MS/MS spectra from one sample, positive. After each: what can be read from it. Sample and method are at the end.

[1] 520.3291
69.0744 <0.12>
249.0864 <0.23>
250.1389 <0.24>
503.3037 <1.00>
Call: Losses from the precursor: NH3 to 503.3037. Likely undecaethylene glycol, OCCOCCOCCOCCOCCOCCOCCOCCOCCOCCOCCO (C22H46O12, [M+NH4]+). This scan alone may not settle the call. Estimated probability 0.71. tR 0.4 min.
Ranked candidates for C22H46O12 [M+NH4]+: undecaethylene glycol, OCCOCCOCCOCCOCCOCCOCCOCCOCCOCCOCCO: 0.71; other: 0.29

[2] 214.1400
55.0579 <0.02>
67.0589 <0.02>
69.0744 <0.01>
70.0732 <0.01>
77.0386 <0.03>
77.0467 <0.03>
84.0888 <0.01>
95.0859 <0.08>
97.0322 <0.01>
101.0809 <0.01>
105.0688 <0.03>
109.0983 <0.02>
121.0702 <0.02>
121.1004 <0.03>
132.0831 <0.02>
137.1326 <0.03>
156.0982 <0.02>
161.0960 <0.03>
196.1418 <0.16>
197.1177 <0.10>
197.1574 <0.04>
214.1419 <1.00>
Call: Ion formula C9H21NNaO3+; adduct and structure open. This ion alone may not settle the call. tR 0.5 min.

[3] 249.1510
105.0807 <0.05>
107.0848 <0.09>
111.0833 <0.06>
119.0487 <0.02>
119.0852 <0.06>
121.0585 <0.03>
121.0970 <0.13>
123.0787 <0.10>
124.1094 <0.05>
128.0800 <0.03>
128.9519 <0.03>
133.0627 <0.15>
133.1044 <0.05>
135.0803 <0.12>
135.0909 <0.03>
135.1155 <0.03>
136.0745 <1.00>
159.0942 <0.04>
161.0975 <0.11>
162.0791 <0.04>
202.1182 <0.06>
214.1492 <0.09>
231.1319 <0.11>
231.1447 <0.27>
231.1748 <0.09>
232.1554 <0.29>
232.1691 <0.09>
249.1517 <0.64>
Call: Formula: undetermined. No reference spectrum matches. tR 0.5 min.

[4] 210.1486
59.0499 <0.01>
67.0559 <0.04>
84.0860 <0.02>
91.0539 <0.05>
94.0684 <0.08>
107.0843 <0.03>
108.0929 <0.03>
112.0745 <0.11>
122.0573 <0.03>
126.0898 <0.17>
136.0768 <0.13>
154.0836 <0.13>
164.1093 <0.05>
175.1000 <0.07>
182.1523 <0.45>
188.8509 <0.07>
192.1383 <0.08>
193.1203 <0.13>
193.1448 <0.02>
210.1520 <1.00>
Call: Losses from the precursor: H2O to 192.1383. By mass alone: 136.0768 C8H10NO+, 91.0539 C7H7+. Formula: undetermined. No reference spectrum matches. tR 0.5 min.

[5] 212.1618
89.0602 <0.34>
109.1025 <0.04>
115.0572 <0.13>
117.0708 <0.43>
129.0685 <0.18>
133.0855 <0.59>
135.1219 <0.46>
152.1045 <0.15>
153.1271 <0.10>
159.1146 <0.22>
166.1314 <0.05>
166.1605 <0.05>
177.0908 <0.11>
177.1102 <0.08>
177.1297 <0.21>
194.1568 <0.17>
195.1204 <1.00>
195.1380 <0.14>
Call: By mass alone: 89.0602 C4H9O2+. Formula: undetermined. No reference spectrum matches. tR 0.5 min.

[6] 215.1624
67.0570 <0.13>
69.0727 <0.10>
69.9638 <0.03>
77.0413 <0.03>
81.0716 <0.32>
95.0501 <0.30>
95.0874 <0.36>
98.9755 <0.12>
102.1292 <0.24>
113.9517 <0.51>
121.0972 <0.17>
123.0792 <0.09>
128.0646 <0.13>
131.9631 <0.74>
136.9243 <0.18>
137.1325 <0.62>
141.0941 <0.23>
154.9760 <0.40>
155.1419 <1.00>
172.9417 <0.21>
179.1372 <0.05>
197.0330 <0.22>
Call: Losses from the precursor: C2H4O2 to 155.1419. By mass alone: 137.1325 C10H17+. Formula: undetermined. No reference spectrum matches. tR 0.5 min.

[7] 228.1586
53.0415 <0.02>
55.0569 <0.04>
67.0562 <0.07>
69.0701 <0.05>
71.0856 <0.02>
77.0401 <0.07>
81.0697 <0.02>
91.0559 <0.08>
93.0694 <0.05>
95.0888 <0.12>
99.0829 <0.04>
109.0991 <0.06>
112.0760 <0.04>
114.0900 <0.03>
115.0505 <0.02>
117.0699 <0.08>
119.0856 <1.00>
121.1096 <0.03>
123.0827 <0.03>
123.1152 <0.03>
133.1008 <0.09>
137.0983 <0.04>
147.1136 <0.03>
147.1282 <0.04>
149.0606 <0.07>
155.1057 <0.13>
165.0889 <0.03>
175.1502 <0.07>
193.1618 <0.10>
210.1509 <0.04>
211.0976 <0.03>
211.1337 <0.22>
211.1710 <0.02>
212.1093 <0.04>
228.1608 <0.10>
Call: Losses from the precursor: NH3 to 211.1337. Tentative composition C12H22NO3+. Estimated probability 0.85. tR 0.5 min.

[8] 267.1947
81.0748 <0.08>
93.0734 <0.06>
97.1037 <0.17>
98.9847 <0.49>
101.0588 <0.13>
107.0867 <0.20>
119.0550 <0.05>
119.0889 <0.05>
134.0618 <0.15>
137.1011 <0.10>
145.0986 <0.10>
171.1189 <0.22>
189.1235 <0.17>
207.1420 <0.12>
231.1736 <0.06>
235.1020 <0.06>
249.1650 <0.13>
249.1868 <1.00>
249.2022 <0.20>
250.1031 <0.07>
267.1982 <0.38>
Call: Tentative composition C16H27O3+. tR 0.5 min.

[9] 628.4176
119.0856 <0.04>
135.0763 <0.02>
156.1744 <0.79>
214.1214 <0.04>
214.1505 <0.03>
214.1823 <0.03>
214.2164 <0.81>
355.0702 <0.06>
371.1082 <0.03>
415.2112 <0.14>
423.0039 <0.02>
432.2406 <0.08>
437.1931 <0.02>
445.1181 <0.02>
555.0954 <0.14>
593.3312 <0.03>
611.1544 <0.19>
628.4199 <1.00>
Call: By mass alone: 156.1744 C10H22N+. Candidate ion formulas, none certain: C37H58NO7+ (52% of fragment height). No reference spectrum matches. tR 0.7 min.

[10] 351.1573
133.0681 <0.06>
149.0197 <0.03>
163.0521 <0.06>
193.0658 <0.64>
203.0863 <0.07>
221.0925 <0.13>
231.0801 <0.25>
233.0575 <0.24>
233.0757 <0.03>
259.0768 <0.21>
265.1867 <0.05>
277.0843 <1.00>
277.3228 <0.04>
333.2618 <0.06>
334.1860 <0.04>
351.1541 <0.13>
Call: Candidate ion formulas, none certain: C14H27N2O6S+ (76% of fragment height). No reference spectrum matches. tR 1.0 min.

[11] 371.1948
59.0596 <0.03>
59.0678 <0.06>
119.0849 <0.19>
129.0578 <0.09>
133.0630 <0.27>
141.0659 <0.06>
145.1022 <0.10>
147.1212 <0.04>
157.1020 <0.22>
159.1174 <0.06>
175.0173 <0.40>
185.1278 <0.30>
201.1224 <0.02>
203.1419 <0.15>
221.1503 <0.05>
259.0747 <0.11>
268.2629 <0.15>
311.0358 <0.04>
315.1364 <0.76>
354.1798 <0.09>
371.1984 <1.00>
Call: By mass alone: 159.1174 C12H15+, 157.1020 C12H13+, 145.1022 C11H13+. Candidate ion formulas, none certain: C21H27N2O4+ (69% of fragment height). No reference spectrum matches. tR 1.0 min.

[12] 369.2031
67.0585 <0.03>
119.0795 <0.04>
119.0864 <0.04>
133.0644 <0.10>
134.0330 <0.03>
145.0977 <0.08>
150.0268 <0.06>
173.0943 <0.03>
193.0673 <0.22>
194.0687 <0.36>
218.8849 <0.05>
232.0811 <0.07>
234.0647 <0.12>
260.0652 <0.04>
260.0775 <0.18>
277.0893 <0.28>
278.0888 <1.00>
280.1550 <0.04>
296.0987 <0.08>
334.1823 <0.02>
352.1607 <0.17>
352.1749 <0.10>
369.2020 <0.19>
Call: Candidate ion formulas, none certain: C18H29N2O6+ (45% of fragment height). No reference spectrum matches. tR 1.1 min.

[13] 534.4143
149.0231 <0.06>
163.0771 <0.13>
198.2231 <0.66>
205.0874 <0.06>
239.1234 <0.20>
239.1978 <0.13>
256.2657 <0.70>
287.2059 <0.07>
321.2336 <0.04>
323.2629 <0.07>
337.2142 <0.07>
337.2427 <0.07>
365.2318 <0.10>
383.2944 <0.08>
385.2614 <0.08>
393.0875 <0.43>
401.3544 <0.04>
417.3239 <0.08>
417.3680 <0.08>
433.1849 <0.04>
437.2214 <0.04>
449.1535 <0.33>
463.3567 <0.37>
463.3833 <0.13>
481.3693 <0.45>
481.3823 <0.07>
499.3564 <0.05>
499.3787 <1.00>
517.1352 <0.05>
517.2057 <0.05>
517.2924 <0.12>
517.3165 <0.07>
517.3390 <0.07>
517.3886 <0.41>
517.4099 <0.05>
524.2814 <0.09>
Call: Losses from the precursor: NH3 to 517.3886, H2O + NH3 to 499.3787. Tentative composition C32H56NO5+. Estimated probability 0.78. tR 1.1 min.

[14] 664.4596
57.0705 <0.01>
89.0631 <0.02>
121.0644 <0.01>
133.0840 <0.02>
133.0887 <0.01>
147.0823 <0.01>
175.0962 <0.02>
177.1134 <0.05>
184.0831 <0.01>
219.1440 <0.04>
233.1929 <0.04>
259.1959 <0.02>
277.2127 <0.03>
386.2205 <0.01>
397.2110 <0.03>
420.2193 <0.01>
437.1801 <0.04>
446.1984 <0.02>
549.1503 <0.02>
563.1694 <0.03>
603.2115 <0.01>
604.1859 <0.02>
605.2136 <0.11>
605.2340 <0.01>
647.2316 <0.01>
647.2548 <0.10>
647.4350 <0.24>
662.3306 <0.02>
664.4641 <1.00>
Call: Losses from the precursor: NH3 to 647.4350. Tentative composition C34H66NO11+. The call may need more than this one scan. tR 1.1 min.

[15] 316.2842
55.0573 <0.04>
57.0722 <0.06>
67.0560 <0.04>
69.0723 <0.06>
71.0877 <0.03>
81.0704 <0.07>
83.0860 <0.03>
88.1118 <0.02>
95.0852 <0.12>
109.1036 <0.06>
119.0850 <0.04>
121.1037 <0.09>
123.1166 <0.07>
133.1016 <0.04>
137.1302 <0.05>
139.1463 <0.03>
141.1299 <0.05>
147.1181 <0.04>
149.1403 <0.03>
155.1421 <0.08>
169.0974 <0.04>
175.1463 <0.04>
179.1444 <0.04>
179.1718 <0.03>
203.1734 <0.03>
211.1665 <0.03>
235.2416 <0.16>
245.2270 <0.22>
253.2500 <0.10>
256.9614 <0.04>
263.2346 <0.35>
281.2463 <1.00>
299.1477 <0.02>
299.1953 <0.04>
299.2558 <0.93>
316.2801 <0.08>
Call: Tentative composition C18H38NO3+. This ion alone may not settle the call. Estimated probability 0.79. tR 1.1 min.

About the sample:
Sample origin: Homo sapiens
Time: visit 4
Clinical group: metabolic syndrome
Material: plasma
Data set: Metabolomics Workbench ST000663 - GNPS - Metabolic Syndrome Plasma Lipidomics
